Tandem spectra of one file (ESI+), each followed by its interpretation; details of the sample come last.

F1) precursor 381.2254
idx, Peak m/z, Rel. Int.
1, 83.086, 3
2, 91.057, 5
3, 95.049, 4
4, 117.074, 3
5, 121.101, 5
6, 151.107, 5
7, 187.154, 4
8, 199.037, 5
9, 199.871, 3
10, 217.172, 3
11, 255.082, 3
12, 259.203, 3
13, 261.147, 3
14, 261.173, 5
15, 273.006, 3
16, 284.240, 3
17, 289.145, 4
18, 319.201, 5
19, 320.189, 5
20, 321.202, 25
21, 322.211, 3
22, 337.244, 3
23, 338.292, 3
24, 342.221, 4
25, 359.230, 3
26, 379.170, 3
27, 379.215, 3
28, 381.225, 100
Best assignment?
Tentative composition C19H34NaO6+. This scan alone may not settle the call. It comes off at 365 s.

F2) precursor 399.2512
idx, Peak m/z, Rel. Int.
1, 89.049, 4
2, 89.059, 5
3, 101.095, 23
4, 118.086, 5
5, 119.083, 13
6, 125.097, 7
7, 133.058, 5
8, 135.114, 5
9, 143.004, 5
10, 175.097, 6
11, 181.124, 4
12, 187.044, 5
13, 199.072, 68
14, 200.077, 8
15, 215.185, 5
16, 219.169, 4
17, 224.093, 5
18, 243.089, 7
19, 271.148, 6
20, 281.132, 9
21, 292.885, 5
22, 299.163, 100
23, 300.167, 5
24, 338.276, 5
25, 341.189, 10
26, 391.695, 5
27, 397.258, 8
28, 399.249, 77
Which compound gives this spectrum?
Tentatively Tri(butoxyethyl)phosphate, CCCCOCCOP(=O)(OCCOCCCC)OCCOCCCC (C18H39O7P, [M+H]+). Class: Organic phosphoric acids and derivatives. It comes off at 366 s.
Candidates for C18H39O7P [M+H]+, with the chance of each: Tri(butoxyethyl)phosphate, CCCCOCCOP(=O)(OCCOCCCC)OCCOCCCC (71%); tris[1-(2-methylpropoxy)ethyl] phosphate, CC(C)COC(C)OP(=O)(OC(C)OCC(C)C)OC(C)OCC(C)C (6%); something else (23%)
Peak assignments: 89.059 = C4H9O2+; 101.095 = C6H13O+; 125.097 = C8H13O+; 175.097 = C8H15O4+; 199.072 = C6H16O5P+; 299.163 = C12H28O6P+; 399.249 = C18H40O7P+ precursor

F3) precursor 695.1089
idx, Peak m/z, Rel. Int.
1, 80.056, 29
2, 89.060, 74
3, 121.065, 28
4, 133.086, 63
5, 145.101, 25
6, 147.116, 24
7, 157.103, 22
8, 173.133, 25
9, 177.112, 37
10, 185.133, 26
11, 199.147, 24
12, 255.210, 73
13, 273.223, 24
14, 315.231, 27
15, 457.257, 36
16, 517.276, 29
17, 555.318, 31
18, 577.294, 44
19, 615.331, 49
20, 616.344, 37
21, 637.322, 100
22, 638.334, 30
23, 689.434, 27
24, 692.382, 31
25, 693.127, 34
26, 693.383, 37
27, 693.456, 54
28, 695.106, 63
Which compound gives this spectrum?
Small ions: 173.133 C13H17+, 145.101 C11H13+, 121.065 C8H9O+, 89.060 C4H9O2+. It comes off at 366 s.

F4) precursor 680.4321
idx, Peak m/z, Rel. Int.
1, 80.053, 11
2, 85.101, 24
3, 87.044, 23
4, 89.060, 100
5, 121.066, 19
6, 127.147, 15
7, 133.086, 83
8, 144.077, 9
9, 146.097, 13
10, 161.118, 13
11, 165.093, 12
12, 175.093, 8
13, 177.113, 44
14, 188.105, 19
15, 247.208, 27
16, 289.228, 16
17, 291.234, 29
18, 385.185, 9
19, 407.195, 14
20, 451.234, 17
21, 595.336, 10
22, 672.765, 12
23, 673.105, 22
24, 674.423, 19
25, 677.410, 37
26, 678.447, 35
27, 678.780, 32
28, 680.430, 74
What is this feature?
Small ions: 127.147 C9H19+, 89.060 C4H9O2+, 87.044 C4H7O2+, 85.101 C6H13+. It comes off at 366 s.

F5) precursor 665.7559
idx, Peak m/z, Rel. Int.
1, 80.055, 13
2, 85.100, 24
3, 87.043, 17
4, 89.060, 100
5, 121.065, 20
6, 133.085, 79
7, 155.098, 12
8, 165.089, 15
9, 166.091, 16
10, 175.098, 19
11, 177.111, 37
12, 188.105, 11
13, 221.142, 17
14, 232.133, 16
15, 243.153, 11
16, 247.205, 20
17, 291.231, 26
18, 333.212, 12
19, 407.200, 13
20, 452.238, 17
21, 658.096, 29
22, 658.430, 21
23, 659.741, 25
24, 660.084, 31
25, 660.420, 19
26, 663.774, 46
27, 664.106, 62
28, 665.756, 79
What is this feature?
Small ions: 121.065 C8H9O+, 89.060 C4H9O2+, 87.043 C4H7O2+, 85.100 C6H13+. It comes off at 367 s.

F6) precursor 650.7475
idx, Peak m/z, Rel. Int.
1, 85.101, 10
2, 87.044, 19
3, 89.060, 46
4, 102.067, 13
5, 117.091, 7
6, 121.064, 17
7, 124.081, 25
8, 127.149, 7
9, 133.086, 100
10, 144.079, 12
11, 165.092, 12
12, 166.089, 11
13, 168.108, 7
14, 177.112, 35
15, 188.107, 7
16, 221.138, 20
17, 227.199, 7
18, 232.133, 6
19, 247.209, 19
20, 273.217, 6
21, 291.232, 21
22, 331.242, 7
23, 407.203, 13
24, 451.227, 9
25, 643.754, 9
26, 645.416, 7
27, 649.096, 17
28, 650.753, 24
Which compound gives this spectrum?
Small ions: 165.092 C10H13O2+, 89.060 C4H9O2+, 87.044 C4H7O2+, 85.101 C6H13+. It comes off at 367 s.

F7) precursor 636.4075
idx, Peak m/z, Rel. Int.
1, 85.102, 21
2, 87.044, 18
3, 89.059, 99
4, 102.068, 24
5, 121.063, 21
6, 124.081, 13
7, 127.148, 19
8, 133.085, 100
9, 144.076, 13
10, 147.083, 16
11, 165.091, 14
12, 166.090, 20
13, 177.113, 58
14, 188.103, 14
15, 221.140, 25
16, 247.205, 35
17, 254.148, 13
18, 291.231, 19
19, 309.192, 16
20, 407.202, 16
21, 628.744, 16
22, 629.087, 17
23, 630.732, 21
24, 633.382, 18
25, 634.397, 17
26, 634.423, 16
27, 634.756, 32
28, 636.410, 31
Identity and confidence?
Small ions: 144.076 C5H10N3O2+, 127.148 C9H19+, 89.059 C4H9O2+, 87.044 C4H7O2+. It comes off at 367 s.

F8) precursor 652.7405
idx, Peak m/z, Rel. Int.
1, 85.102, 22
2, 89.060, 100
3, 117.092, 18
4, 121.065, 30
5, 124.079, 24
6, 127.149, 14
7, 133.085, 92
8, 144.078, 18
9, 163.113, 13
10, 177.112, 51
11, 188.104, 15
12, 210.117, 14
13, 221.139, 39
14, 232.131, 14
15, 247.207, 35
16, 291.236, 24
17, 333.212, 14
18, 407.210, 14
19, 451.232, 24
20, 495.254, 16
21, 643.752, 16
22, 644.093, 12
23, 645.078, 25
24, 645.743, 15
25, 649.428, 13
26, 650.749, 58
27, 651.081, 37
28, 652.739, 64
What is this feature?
Small ions: 127.149 C9H19+, 121.065 C8H9O+, 117.092 C6H13O2+, 89.060 C4H9O2+, 85.102 C6H13+. It comes off at 367 s.

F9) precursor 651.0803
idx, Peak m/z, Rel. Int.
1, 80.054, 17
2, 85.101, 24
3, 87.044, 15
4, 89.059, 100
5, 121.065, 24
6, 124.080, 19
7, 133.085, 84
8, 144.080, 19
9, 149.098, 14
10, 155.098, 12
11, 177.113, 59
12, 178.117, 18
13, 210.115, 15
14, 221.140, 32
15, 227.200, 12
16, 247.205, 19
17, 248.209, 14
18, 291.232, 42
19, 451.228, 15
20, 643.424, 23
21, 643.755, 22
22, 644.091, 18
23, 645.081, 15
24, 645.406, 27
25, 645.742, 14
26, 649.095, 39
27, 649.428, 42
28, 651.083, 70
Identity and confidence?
Small ions: 121.065 C8H9O+, 89.059 C4H9O2+, 87.044 C4H7O2+, 85.101 C6H13+. It comes off at 368 s.

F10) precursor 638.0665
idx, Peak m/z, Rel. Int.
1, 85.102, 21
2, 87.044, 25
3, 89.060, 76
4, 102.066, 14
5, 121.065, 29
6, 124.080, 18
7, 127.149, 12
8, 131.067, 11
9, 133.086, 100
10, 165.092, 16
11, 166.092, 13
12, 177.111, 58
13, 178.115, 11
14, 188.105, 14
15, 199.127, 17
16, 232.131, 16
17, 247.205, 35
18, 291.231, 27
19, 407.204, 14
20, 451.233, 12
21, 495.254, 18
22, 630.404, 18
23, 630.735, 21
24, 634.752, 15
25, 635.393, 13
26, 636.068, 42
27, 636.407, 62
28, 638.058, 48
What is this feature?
Small ions: 127.149 C9H19+, 121.065 C8H9O+, 89.060 C4H9O2+, 87.044 C4H7O2+, 85.102 C6H13+. It comes off at 368 s.

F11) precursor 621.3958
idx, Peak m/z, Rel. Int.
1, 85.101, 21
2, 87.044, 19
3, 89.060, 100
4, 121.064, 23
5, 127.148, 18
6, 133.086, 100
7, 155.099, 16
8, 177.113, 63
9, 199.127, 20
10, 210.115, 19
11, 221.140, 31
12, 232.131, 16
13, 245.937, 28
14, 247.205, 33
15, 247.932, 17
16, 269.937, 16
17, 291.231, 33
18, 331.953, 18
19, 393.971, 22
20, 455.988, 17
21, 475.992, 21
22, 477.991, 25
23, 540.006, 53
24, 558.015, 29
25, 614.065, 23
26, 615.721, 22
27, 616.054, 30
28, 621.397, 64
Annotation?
Small ions: 127.148 C9H19+, 89.060 C4H9O2+, 87.044 C4H7O2+, 85.101 C6H13+. It comes off at 368 s.

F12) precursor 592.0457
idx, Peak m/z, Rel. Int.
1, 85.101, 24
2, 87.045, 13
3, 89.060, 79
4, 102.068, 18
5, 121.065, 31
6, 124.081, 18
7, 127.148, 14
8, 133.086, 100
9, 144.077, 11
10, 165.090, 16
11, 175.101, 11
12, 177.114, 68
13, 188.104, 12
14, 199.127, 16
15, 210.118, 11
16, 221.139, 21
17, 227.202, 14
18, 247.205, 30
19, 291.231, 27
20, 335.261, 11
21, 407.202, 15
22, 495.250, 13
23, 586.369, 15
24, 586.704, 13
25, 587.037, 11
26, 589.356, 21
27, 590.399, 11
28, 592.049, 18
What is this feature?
Small ions: 127.148 C9H19+, 121.065 C8H9O+, 89.060 C4H9O2+, 85.101 C6H13+. It comes off at 369 s.

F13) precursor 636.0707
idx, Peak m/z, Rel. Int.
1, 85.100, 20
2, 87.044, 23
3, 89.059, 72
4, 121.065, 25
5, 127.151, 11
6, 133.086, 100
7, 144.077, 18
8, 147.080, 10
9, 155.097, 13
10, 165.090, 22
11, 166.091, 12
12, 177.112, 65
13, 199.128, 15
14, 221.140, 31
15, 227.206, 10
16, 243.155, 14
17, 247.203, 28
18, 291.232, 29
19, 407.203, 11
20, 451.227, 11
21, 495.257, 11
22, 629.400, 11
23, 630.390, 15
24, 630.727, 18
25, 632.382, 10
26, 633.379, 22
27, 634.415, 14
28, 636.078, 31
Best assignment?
Small ions: 121.065 C8H9O+, 89.059 C4H9O2+, 87.044 C4H7O2+. It comes off at 369 s.

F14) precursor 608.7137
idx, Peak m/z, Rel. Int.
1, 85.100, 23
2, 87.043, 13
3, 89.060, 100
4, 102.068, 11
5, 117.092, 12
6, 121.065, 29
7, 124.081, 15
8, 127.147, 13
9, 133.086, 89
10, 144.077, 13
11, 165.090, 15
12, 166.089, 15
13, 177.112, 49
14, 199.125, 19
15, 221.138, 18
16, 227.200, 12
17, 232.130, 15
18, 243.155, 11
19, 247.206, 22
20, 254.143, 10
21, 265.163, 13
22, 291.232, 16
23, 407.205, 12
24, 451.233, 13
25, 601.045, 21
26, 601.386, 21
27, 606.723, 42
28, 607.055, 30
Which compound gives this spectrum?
Small ions: 89.060 C4H9O2+, 87.043 C4H7O2+. It comes off at 369 s.

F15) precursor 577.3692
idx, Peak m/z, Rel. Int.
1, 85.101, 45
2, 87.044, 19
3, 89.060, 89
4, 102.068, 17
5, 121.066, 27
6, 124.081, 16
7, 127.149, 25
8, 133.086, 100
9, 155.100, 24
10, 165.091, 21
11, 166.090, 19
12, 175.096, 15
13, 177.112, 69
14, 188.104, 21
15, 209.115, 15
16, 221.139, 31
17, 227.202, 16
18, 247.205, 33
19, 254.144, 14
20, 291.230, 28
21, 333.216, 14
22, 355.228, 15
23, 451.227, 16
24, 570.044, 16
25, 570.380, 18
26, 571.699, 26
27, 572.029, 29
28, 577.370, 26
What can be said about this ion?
Small ions: 127.149 C9H19+, 89.060 C4H9O2+, 87.044 C4H7O2+, 85.101 C6H13+. It comes off at 369 s.

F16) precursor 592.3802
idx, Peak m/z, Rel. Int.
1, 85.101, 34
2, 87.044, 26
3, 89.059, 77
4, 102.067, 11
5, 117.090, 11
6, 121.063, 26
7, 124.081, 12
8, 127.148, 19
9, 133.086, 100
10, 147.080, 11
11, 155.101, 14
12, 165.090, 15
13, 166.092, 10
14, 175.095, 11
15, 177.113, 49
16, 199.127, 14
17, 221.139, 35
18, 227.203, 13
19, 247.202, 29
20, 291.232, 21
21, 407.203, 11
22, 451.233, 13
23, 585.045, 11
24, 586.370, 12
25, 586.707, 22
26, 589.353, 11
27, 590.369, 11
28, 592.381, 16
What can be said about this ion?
Small ions: 127.148 C9H19+, 89.059 C4H9O2+, 87.044 C4H7O2+, 85.101 C6H13+. It comes off at 369 s.

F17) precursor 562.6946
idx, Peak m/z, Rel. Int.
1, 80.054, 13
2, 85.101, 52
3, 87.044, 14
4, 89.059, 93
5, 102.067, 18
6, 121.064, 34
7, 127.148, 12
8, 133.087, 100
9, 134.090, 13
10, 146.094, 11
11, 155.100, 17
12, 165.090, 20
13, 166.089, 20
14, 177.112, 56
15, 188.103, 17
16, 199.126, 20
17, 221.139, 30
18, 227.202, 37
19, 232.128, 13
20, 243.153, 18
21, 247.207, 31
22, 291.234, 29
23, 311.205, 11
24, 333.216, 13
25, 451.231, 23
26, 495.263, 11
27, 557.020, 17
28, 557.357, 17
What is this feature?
Small ions: 127.148 C9H19+, 89.059 C4H9O2+, 87.044 C4H7O2+, 85.101 C6H13+. It comes off at 370 s.

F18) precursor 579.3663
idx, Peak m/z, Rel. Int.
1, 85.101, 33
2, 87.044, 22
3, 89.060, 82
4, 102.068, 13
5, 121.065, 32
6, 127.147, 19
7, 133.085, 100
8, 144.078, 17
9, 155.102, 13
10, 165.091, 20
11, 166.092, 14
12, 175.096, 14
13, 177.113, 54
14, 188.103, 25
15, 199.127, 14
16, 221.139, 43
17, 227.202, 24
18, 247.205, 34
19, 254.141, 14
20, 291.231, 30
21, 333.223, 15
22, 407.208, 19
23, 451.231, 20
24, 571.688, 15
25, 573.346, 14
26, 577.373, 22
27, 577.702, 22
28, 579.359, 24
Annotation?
Small ions: 127.147 C9H19+, 89.060 C4H9O2+, 87.044 C4H7O2+, 85.101 C6H13+. It comes off at 370 s.

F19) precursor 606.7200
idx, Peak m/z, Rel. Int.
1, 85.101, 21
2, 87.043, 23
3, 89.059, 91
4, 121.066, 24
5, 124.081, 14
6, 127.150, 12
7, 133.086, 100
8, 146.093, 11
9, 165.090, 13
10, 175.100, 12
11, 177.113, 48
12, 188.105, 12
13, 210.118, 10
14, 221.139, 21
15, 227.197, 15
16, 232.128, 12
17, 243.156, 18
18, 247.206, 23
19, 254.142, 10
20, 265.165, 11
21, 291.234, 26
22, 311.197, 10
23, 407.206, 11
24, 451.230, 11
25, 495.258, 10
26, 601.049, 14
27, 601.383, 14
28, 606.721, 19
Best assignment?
Small ions: 89.059 C4H9O2+, 85.101 C6H13+. It comes off at 370 s.

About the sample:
Organism or sample type: Homo sapiens
Mass spectrometer: maXis
Study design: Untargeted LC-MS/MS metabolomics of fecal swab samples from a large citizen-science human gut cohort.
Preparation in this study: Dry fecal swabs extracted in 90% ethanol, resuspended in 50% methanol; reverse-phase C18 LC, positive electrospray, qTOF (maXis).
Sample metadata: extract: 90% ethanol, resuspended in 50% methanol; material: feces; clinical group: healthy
Dataset: AmericanGut3K dataset
